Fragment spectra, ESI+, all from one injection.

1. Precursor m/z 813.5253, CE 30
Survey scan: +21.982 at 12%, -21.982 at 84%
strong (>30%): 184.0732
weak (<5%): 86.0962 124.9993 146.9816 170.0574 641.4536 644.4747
Ion formula probably C45H76NNaO8P+. The selected precursor is its M+1 isotope peak. Confidence 0.80. Elutes at 6.9 min.

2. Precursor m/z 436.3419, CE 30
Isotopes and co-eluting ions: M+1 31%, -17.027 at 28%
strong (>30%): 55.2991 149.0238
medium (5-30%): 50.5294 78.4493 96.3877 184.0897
Composition C26H46NO4+; not identified further. This scan alone may not settle the call. Elutes at 6.9 min.

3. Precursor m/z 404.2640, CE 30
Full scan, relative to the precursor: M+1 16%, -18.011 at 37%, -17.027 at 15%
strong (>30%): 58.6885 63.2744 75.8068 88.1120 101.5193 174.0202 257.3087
Ion formula probably C20H38NO7+. This scan alone may not settle the call. Some main peaks are unassigned, so the spectrum may be mixed. Elutes at 6.9 min.

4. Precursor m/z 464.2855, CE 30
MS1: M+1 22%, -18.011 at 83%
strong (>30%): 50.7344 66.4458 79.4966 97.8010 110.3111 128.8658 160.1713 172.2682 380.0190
Ion formula probably C22H42NO9+. This ion alone may not settle the call. Some main peaks are unassigned, so the spectrum may be mixed. Elutes at 6.9 min.

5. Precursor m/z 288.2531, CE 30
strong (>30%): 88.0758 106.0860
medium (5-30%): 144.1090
Ion C16H34NO3+, likely [M+H]+ of C16H33NO3; structure open. Confidence 0.73. The spectrum may be mixed. Elutes at 6.9 min.
Annotated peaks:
  88.0758: C4H10NO+
  106.0860: C4H12NO2+ (loss of C12H22O)
Candidates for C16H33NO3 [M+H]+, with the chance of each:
  Lauryl diethanolamide, CCCCCCCCCCCC(=O)N(CCO)CCO (0.32)
  not listed (0.68)

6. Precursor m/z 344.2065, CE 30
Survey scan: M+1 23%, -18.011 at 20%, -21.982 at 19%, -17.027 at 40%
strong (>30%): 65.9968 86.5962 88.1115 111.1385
Ion formula probably C17H30NO6+. This ion alone may not settle the call. Confidence 0.82. Elutes at 6.9 min.
Annotated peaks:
  65.9968: C3NO+
  88.1115: C5H14N+

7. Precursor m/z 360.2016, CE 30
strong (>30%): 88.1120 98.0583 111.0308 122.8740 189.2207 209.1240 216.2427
Ion formula probably C17H30NO7+. This ion alone may not settle the call. The spectrum may be mixed. Elutes at 6.9 min.

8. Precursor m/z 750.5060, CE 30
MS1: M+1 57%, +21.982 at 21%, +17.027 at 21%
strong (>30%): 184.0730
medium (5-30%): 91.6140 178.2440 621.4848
Ion C42H73NO8P+, likely [M+H]+ of C42H72NO8P; structure open. This scan alone may not settle the call. Confidence 0.71. Elutes at 6.9 min.
Annotated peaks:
  184.0730: C5H15NO4P+

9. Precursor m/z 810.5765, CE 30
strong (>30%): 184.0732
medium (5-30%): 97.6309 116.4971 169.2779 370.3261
Ion formula probably C44H81N3O8P+. This ion alone may not settle the call. Confidence 0.55. Elutes at 7.0 min.
Annotated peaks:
  184.0732: C5H15NO4P+

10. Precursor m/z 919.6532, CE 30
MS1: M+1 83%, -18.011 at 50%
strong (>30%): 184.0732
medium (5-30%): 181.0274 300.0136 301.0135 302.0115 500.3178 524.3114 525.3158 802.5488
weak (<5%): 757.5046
A weak lead: PC 44:8;O, C52H88NO9P, [M+NH4]+. Confidence 0.63. Elutes at 7.0 min.
Annotated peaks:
  184.0732: C5H15NO4P+
  524.3114: C28H47NO6P+

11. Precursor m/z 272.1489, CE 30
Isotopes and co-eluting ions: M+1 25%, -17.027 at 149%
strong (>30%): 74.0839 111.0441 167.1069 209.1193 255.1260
Composition C13H22NO5+; not identified further. This scan alone may not settle the call. Elutes at 7.0 min.

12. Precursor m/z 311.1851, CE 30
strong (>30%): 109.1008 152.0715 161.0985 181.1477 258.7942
Ion formula probably C17H27O5+. This ion alone may not settle the call. Some main peaks are unassigned, so the spectrum may be mixed. The spectrum may be mixed. Elutes at 7.0 min.

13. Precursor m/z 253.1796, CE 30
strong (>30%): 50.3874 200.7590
Ion formula probably C15H25O3+. This scan alone may not settle the call. Some main peaks are unassigned, so the spectrum may be mixed. The spectrum may be mixed. Elutes at 7.0 min.

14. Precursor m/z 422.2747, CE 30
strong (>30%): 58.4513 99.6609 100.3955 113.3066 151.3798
Ion formula probably C20H40NO8+. This ion alone may not settle the call. Some main peaks are unassigned, so the spectrum may be mixed. The spectrum may be mixed. Elutes at 7.0 min.

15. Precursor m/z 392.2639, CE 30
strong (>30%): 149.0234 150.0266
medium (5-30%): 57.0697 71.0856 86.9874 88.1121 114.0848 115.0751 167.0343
Ion formula probably C19H38NO7+. This ion alone may not settle the call. Confidence 0.71. The spectrum may be mixed. Elutes at 7.0 min.
Annotated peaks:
  57.0697: C4H9+
  71.0856: C5H11+
  88.1121: C5H14N+
  115.0751: C6H11O2+
  149.0234: C8H5O3+
  167.0343: C8H7O4+

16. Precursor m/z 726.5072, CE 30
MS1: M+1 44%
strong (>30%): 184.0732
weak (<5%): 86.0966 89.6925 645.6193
Likely the lipid PC 32:4 (C40H72NO8P, [M+H]+). Confidence 0.72. Elutes at 7.0 min.
Annotated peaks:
  184.0732: C5H15NO4P+

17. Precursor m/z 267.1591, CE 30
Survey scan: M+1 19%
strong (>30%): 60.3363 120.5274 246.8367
Composition C15H23O4+; not identified further. This scan alone may not settle the call. Some main peaks are unassigned, so the spectrum may be mixed. Elutes at 7.0 min.

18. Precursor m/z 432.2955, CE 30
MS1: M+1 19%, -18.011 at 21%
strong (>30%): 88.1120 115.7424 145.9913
Ion formula probably C22H42NO7+. This scan alone may not settle the call. Confidence 0.88. Elutes at 7.0 min.
Annotated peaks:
  88.1120: C5H14N+

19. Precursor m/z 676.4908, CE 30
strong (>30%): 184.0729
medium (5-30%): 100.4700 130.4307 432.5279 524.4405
Ion C36H71NO8P+, likely [M+H]+ of C36H70NO8P; structure open. Confidence 0.92. Elutes at 7.0 min.
Annotated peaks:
  184.0729: C5H15NO4P+

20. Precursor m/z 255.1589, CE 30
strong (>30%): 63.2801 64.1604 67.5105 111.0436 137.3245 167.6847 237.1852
Ion formula probably C14H23O4+. This scan alone may not settle the call. Some main peaks are unassigned, so the spectrum may be mixed. The spectrum may be mixed. Elutes at 7.0 min.

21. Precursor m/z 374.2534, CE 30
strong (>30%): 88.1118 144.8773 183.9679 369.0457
Ion formula probably C19H36NO6+. This scan alone may not settle the call. Some main peaks are unassigned, so the spectrum may be mixed. The spectrum may be mixed. Elutes at 7.0 min.

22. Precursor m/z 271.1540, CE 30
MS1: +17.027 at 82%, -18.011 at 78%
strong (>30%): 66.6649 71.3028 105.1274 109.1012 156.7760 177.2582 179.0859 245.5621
Ion formula probably C14H23O5+. This ion alone may not settle the call. Some main peaks are unassigned, so the spectrum may be mixed. Elutes at 7.0 min.

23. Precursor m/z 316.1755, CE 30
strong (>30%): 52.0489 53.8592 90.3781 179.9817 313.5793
Ion formula probably C15H26NO6+. This scan alone may not settle the call. Some main peaks are unassigned, so the spectrum may be mixed. The spectrum may be mixed. Elutes at 7.0 min.

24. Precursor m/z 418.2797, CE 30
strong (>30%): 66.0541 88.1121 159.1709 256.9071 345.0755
Ion formula probably C21H40NO7+. This scan alone may not settle the call. Some main peaks are unassigned, so the spectrum may be mixed. The spectrum may be mixed. Elutes at 7.0 min.

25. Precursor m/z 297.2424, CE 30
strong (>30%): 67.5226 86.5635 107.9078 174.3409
Composition C18H33O3+; not identified further. This scan alone may not settle the call. Some main peaks are unassigned, so the spectrum may be mixed. The spectrum may be mixed. Elutes at 7.0 min.

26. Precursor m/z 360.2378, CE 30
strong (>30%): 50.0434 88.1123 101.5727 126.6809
Ion formula probably C18H34NO6+. This scan alone may not settle the call. Some main peaks are unassigned, so the spectrum may be mixed. The spectrum may be mixed. Elutes at 7.0 min.

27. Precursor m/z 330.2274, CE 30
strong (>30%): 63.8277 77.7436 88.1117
Ion formula probably C17H32NO5+. This scan alone may not settle the call. Some main peaks are unassigned, so the spectrum may be mixed. The spectrum may be mixed. Elutes at 7.0 min.

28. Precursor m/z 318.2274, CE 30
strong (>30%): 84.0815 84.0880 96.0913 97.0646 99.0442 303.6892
Ion formula probably C16H32NO5+. This scan alone may not settle the call. Confidence 0.82. The spectrum may be mixed. Elutes at 7.0 min.
Annotated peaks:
  84.0815: C5H10N+
  97.0646: C6H9O+
  99.0442: C5H7O2+

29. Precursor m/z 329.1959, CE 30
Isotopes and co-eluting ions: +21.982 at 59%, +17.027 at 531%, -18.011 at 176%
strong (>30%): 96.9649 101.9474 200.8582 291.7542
Ion formula probably C17H29O6+. This ion alone may not settle the call. Some main peaks are unassigned, so the spectrum may be mixed. Elutes at 7.0 min.

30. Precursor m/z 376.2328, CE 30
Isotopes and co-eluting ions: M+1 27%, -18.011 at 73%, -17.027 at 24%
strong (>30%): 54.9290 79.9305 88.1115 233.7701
Ion formula probably C18H34NO7+. This scan alone may not settle the call. Some main peaks are unassigned, so the spectrum may be mixed. Elutes at 7.0 min.

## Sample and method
Source: Caenorhabditis elegans
Acquired on: Thermo Orbitrap ID-X Tribrid
Method: positive mode lipidomics, C18
Medium: NGM plates with OP50, 51 mM NaCl
Genotype: wild type
Material: whole worms (day 1 adults)
Time: day 1 adult
Run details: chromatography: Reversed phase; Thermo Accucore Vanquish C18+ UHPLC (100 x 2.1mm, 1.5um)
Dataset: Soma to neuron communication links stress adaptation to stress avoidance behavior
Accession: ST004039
